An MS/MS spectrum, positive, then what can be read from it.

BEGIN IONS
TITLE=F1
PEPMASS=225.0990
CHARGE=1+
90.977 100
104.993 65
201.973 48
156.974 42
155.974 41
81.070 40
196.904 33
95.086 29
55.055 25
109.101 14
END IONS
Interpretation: Reads as inorganic or metal-containing ion. This scan alone may not settle the call. Estimated probability 0.78. Retention 0.3 min.

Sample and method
MS platform: Q Exactive
Method: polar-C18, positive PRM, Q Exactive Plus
Run type: blank
Dataset: Massive UTEP BB Pos PRM 04192019
Repository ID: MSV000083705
